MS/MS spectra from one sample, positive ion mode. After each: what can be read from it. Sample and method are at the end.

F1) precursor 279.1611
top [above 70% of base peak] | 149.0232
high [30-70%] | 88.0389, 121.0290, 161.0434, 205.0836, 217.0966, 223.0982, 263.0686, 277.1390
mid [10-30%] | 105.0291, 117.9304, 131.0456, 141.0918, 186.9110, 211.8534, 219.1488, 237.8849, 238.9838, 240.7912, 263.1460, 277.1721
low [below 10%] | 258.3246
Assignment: The ion is C16H23O4+. A better scan would help confirm this. Some main peaks are unassigned, so the spectrum may be mixed. Elutes at 1.7 min.

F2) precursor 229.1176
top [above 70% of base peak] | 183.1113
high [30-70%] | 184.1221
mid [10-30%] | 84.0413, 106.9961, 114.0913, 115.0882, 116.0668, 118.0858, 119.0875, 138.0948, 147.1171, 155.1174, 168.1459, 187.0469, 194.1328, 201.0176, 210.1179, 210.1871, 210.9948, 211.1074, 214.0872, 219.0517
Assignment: Tentative composition C10H17N2O4+. Elutes at 1.7 min.

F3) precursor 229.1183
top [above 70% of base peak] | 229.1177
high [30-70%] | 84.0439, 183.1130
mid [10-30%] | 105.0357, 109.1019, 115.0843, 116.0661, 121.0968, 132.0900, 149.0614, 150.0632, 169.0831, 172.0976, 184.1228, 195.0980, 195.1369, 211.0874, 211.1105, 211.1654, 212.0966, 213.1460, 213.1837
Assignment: Tentative composition C10H17N2O4+. Elutes at 1.7 min.

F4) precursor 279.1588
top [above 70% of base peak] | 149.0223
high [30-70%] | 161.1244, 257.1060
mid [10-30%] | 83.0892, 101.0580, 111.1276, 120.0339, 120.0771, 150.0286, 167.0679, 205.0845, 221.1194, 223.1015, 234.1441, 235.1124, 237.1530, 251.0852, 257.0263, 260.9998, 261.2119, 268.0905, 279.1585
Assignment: C16H23O4+; most likely C16H22O4 as [M+H]+. No structure assigned. Some main peaks are unassigned, so the spectrum may be mixed. Elutes at 1.8 min.

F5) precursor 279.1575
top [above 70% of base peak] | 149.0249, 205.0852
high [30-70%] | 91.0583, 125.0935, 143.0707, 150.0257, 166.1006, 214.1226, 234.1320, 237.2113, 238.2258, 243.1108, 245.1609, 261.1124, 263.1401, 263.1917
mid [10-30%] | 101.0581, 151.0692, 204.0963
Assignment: Tentative composition C16H23O4+. Some main peaks are unassigned, so the spectrum may be mixed. Elutes at 1.8 min.

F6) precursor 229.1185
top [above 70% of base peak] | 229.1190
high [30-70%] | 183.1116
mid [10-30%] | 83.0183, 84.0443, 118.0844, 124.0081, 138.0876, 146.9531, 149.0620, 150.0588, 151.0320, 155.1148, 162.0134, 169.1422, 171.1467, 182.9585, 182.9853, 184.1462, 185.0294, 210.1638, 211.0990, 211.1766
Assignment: Tentative composition C10H17N2O4+. Some main peaks are unassigned, so the spectrum may be mixed. Elutes at 1.8 min.

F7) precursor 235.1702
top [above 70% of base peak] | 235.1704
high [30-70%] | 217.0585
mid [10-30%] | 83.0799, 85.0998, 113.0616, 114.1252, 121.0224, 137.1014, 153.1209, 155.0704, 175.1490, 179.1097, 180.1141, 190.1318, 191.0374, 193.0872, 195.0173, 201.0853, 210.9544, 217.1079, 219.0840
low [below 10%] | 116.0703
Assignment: Precursor loses C2H4O2 to 175.1490. By mass alone: 85.0998 C6H13+. Elutes at 1.9 min.

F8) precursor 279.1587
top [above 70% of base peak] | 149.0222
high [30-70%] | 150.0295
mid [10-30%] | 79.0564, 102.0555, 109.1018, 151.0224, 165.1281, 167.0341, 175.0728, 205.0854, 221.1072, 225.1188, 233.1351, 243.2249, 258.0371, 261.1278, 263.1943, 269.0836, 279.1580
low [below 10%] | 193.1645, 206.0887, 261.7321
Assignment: C16H23O4+; most likely C16H22O4 as [M+H]+. No structure assigned. Elutes at 1.9 min.

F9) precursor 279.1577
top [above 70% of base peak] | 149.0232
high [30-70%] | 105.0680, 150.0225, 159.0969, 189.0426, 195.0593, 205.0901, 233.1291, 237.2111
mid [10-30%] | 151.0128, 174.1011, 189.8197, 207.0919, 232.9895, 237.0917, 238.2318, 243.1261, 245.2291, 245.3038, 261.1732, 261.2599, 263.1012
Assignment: The ion is C16H23O4+. A better scan would help confirm this. Some main peaks are unassigned, so the spectrum may be mixed. Elutes at 1.9 min.

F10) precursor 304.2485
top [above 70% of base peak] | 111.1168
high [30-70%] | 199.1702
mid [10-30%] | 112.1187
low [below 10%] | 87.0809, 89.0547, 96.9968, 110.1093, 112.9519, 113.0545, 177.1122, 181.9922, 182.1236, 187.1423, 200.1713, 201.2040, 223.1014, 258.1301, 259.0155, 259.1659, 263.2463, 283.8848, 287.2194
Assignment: Tentative composition C16H34NO4+. Elutes at 2.0 min.
Assigned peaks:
  287.2194 = C16H31O4+
  199.1702 = C12H23O2+
  111.1168 = C8H15+

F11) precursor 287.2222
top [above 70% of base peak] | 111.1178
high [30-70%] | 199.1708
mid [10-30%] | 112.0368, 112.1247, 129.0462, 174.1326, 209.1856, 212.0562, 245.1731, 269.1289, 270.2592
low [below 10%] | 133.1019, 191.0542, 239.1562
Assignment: C16H31O4+; most likely C16H30O4 as [M+H]+. No structure assigned. Elutes at 2.0 min.
Chance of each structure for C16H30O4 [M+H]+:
  0.30 2,2,4-Trimethyl-1,3-pentadienol diisobutyrate, CC(C)C(=O)OCC(C)(C)C(OC(=O)C(C)C)C(C)C
  0.04 2,4,4-trimethylpentane-1,3-diyl bis(2-methylpropanoate), CC(C)C(=O)OCC(C)C(OC(=O)C(C)C)C(C)(C)C
  0.66 something else
Assigned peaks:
  245.1731 = C13H25O4+
  199.1708 = C12H23O2+
  133.1019 = C10H13+
  111.1178 = C8H15+

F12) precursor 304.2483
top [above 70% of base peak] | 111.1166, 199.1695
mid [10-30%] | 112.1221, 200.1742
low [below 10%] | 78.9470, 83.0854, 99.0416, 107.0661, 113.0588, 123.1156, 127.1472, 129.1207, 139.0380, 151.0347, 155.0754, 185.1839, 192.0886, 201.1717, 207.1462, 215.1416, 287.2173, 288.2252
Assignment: Tentative composition C16H34NO4+. Elutes at 2.0 min.
Chance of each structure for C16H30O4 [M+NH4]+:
  0.30 2,2,4-Trimethyl-1,3-pentadienol diisobutyrate, CC(C)C(=O)OCC(C)(C)C(OC(=O)C(C)C)C(C)C
  0.07 2,4,4-trimethylpentane-1,3-diyl bis(2-methylpropanoate), CC(C)C(=O)OCC(C)C(OC(=O)C(C)C)C(C)(C)C
  0.63 something else
Assigned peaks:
  199.1695 = C12H23O2+
  113.0588 = C6H9O2+
  111.1166 = C8H15+
  83.0854 = C6H11+

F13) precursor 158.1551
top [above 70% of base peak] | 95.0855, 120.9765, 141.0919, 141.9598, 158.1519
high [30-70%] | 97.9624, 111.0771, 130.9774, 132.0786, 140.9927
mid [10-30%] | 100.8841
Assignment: Unknown. Elutes at 2.0 min.

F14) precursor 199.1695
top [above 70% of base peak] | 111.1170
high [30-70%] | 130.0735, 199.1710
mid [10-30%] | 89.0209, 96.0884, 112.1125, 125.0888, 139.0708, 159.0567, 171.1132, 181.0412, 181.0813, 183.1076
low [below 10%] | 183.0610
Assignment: Tentative composition C12H23O2+. Some main peaks are unassigned, so the spectrum may be mixed. Elutes at 2.1 min.

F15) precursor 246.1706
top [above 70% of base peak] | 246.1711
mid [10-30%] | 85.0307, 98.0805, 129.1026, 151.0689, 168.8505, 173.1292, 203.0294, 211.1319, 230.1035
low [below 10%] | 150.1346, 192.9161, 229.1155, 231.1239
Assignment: Tentative composition C12H24NO4+. A better scan would help confirm this. Elutes at 2.1 min.

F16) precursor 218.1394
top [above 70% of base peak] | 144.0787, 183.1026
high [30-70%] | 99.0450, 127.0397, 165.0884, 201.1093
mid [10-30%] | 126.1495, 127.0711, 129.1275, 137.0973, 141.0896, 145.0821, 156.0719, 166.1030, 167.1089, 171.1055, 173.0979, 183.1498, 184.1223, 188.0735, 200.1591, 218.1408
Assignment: The ion is C10H20NO4+. Elutes at 2.1 min.

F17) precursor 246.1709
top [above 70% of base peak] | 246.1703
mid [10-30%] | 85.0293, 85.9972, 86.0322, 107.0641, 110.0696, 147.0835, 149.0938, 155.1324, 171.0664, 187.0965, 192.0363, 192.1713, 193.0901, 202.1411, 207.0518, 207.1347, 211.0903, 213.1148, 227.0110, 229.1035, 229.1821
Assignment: Tentative composition C12H24NO4+. A better scan would help confirm this. Some main peaks are unassigned, so the spectrum may be mixed. Elutes at 2.1 min.

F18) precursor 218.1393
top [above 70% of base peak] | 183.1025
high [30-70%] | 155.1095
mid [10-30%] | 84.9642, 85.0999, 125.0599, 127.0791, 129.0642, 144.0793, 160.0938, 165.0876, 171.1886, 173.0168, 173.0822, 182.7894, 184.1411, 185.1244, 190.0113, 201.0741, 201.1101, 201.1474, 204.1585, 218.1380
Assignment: The ion is C10H20NO4+. Elutes at 2.1 min.

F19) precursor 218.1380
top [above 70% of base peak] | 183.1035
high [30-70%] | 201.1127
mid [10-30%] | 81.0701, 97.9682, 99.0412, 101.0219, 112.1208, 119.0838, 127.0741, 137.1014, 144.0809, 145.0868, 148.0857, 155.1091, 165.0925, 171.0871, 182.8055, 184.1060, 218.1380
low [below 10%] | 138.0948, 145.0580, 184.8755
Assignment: The ion is C10H20NO4+. A better scan would help confirm this. Elutes at 2.2 min.

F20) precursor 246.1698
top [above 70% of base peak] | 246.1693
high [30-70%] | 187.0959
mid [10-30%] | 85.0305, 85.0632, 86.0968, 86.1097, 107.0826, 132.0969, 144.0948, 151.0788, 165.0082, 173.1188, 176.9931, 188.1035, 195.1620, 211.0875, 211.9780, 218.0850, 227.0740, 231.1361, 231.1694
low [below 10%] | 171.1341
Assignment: Tentative composition C12H24NO4+. A better scan would help confirm this. Elutes at 2.2 min.

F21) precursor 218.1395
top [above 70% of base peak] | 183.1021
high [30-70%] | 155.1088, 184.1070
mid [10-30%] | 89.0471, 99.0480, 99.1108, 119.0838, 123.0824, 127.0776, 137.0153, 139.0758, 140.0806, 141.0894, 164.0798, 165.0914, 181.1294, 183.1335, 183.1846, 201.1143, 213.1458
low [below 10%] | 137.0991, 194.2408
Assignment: The ion is C10H20NO4+. A better scan would help confirm this. Elutes at 2.2 min.

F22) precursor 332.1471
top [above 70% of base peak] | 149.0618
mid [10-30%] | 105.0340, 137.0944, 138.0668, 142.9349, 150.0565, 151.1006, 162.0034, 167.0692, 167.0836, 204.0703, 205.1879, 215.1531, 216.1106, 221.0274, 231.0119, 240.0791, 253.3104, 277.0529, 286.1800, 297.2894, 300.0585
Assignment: Tentative composition C18H22NO5+. A better scan would help confirm this. Some main peaks are unassigned, so the spectrum may be mixed. Elutes at 2.2 min.

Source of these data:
Species: Homo sapiens
MS platform: maXis
Material: skin swab, Foot
Treatment: no beauty products
Clinical group: healthy
Method: C18 positive ESI, maXis Q-TOF
Time: week 3.5
Dataset: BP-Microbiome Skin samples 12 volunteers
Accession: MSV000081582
